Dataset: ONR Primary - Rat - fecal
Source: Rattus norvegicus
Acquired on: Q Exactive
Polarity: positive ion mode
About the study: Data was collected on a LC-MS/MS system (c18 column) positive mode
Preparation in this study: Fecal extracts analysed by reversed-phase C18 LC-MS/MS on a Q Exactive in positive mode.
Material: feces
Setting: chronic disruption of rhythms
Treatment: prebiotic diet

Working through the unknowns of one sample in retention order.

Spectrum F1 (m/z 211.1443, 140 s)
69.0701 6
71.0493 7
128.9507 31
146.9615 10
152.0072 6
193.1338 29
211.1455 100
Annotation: Fragments: 193.1338 C11H17N2O+, 71.0493 C4H7O+, 69.0701 C5H9+. Tentative composition C11H19N2O2+.

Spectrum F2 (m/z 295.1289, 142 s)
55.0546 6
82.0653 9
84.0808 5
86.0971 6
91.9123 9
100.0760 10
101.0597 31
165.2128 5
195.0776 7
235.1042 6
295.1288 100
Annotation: Main product ions: 101.0597 C5H9O2+, 100.0760 C5H10NO+. Tentative composition C14H19N2O5+. Confidence 0.69.

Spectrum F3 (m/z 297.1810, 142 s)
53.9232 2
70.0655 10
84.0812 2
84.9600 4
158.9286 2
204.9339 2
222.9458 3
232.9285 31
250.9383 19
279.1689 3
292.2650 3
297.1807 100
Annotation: Likely inorganic or metal-containing ion. This scan alone may not settle the call. Confidence 0.78.

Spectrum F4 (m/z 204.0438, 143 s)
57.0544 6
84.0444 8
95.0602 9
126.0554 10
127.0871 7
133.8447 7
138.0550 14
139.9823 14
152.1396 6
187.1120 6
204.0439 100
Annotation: Tentative composition C6H10N3O3S+. This scan alone may not settle the call.

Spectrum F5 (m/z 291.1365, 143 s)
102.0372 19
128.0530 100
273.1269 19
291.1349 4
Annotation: Formula candidates: C12H23N2O4S+ 0.73. Top candidate: [M+H]+ of C12H22N2O4S. Under C12H23N2O4S+: fragment formulas: 273.1269 C12H21N2O3S+, 128.0530 C6H10NS+, 102.0372 C4H8NS+. Mass differences fit H2O to 273.1269.

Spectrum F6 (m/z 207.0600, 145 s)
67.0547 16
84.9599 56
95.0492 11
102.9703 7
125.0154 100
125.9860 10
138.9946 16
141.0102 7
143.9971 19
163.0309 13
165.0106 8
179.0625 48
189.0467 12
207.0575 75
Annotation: Reads as calcium adduct ion (CaC6H17NO2S+). Confidence 0.65.

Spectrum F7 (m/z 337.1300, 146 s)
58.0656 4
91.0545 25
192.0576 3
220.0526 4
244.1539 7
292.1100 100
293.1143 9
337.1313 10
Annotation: Formula candidates: C13H22N4NaO3S+ 0.10. Mass differences fit CH3NO to 292.1100. Fragments with one fitting formula: 91.0545 C7H7+.

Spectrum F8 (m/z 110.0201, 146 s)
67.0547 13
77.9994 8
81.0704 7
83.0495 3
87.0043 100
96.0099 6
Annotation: Unknown.

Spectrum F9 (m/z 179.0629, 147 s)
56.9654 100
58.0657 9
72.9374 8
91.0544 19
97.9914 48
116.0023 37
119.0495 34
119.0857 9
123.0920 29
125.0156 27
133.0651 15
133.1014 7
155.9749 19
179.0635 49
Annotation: Tentative composition C11H12Cl+. This scan alone may not settle the call.

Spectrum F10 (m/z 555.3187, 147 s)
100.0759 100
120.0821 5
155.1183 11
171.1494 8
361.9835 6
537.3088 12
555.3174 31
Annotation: Tentative composition C30H43N4O6+. This scan alone may not settle the call. Confidence 0.69.

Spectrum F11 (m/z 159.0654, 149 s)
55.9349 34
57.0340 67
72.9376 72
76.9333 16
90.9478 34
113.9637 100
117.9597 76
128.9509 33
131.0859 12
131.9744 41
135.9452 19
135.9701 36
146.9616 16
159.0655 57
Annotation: Tentative composition C7H11O4+. This scan alone may not settle the call. Some main peaks are unassigned, so the spectrum may be mixed.

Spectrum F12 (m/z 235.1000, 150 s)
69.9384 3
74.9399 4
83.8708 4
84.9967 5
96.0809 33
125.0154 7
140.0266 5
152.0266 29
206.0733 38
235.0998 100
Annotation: Formula candidates: C13H16ClN2+ 0.37. Fragments with one fitting formula: 96.0809 C6H10N+.

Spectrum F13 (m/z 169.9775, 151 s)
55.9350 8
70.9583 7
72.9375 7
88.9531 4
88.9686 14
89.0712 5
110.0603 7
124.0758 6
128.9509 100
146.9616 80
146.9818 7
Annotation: Likely inorganic or metal-containing ion. Confidence 0.80.

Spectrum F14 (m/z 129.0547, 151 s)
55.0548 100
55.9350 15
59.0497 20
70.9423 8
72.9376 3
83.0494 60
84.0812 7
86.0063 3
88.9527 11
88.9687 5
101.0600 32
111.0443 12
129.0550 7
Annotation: Assigned ions: 111.0443 C6H7O2+, 101.0600 C5H9O2+, 83.0494 C5H7O+, 59.0497 C3H7O+, 55.0548 C4H7+. Likely formula C6H8O3 ([M+H]+, ion C6H9O3+). Likely class: Lactones. Confidence 0.80.
Possible structures for C6H8O3 [M+H]+ (probability): Oxepane-2,7-dione, O=C1CCCCC(=O)O1: 14% | other: 86%

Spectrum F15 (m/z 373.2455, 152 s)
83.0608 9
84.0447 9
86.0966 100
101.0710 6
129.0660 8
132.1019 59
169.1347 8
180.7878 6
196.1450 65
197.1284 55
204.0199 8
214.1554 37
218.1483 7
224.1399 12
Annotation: Main product ions: 196.1450 C10H18N3O+, 132.1019 C6H14NO2+, 86.0966 C5H12N+. Tentatively Gln-Leu-Ile, CCC(C)C(NC(=O)C(CC(C)C)NC(=O)C(N)CCC(N)=O)C(=O)O or a related isomer (C17H32N4O5, [M+H]+). Confidence 0.52.
Possible structures for C17H32N4O5 [M+H]+ (probability): Gln-Ile-Leu, CCC(C)C(NC(=O)C(N)CCC(N)=O)C(=O)NC(CC(C)C)C(=O)O: 8% | Gln-Leu-Ile, CCC(C)C(NC(=O)C(CC(C)C)NC(=O)C(N)CCC(N)=O)C(=O)O: 5% | Gln-Leu-Leu, CC(C)CC(NC(=O)C(CC(C)C)NC(=O)C(N)CCC(N)=O)C(=O)O: 5% | other: 82%

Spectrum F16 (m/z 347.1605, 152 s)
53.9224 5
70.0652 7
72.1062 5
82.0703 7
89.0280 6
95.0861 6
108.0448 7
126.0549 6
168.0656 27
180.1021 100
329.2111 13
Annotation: Tentative composition C18H23N2O5+. This scan alone may not settle the call. Confidence 0.82.

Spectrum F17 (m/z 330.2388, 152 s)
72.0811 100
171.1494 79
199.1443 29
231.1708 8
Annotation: Main product ions: 171.1494 C9H19N2O+, 72.0811 C4H10N+. Likely formula C16H31N3O4 ([M+H]+, ion C16H32N3O4+). Confidence 0.99.
Possible structures for C16H31N3O4 [M+H]+ (probability): Val-Val-Leu, CC(C)CC(NC(=O)C(NC(=O)C(N)C(C)C)C(C)C)C(=O)O: 29% | Val-Val-Ile, CCC(C)C(NC(=O)C(NC(=O)C(N)C(C)C)C(C)C)C(=O)O: 18% | other: 53%

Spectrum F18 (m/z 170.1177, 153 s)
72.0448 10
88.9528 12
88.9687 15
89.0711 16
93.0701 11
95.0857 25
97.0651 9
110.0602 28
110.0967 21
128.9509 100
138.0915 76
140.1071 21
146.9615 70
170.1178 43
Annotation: Peaks explained: 140.1071 C8H14NO+, 138.0915 C8H12NO+, 110.0602 C6H8NO+, 95.0857 C7H11+. Likely formula C9H15NO2 ([M+H]+, ion C9H16NO2+).

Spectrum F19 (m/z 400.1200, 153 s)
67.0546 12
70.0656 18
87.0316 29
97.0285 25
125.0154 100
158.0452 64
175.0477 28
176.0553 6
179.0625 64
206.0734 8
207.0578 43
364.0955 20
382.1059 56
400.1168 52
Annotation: Fragments with one fitting formula: 158.0452 C6H8NO4+, 97.0285 C5H5O2+, 70.0656 C4H8N+.

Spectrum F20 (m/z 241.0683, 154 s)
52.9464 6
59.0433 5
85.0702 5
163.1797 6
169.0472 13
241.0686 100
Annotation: Tentative composition C9H14NaO6+.

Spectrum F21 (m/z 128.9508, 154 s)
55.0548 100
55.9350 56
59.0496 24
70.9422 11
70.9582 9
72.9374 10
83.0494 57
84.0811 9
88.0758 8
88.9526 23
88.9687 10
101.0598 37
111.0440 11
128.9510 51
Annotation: Reads as iron adduct ion (FeC2H3NO2+). Confidence 0.97.

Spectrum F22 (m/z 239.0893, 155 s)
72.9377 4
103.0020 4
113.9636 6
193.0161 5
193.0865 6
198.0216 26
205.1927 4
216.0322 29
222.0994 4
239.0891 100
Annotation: Tentative composition C10H16NaO5+. Another ion of the same compound would help confirm this.

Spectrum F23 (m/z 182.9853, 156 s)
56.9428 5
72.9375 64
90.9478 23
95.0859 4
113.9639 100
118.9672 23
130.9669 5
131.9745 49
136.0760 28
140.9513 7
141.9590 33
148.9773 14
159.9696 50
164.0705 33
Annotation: Likely inorganic or metal-containing ion. Confidence 0.80.

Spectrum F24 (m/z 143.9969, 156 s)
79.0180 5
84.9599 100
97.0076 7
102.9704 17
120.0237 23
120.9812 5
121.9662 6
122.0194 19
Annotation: Likely inorganic or metal-containing ion. This scan alone may not settle the call. Confidence 0.78.

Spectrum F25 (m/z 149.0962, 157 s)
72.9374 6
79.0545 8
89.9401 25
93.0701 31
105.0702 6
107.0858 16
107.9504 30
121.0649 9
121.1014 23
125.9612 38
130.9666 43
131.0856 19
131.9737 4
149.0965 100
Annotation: Fragments: 131.0856 C10H11+, 121.1014 C9H13+, 93.0701 C7H9+. The ion is C10H13O+.

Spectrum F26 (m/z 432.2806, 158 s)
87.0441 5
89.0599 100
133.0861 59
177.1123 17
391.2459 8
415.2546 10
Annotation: Peaks explained: 415.2546 C18H39O10+, 177.1123 C8H17O4+, 133.0861 C6H13O3+, 89.0599 C4H9O2+. Likely Nonaethylene glycol, OCCOCCOCCOCCOCCOCCOCCOCCOCCO (C18H38O10, [M+NH4]+). Likely class: Organooxygen compounds. Confidence 0.88.
Possible structures for C18H38O10 [M+NH4]+ (probability): Nonaethylene glycol, OCCOCCOCCOCCOCCOCCOCCOCCOCCO: 88% | other: 12%

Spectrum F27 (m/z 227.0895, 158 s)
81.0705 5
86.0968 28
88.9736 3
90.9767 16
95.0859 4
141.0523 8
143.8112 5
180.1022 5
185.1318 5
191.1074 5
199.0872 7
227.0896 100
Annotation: Fragments with one fitting formula: 95.0859 C7H11+, 81.0705 C6H9+.

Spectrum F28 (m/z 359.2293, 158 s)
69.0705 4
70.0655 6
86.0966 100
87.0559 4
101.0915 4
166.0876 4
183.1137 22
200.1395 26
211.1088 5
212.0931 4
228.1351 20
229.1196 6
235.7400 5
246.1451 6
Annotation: Main product ions: 228.1351 C10H18N3O3+, 200.1395 C9H18N3O2+, 183.1137 C9H15N2O2+, 86.0966 C5H12N+. Tentatively Leu-Asn-Ile, CCC(C)C(NC(=O)C(CC(N)=O)NC(=O)C(N)CC(C)C)C(=O)O or a related isomer (C16H30N4O5, [M+H]+). Confidence 0.52.
Possible structures for C16H30N4O5 [M+H]+ (probability): Leu-Asn-Ile, CCC(C)C(NC(=O)C(CC(N)=O)NC(=O)C(N)CC(C)C)C(=O)O: 17% | Ile-Asn-Ile, CCC(C)C(N)C(=O)NC(CC(N)=O)C(=O)NC(C(=O)O)C(C)CC: 12% | Ile-Asn-Leu, CCC(C)C(N)C(=O)NC(CC(N)=O)C(=O)NC(CC(C)C)C(=O)O: 7% | Leu-Asn-Leu, CC(C)CC(N)C(=O)NC(CC(N)=O)C(=O)NC(CC(C)C)C(=O)O: 6% | other: 58%

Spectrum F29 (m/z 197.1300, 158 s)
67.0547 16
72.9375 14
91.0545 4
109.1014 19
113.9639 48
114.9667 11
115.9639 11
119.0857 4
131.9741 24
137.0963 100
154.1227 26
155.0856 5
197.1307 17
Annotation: Fragments with one fitting formula: 154.1227 C9H16NO+, 137.0963 C9H13O+, 109.1014 C8H13+.
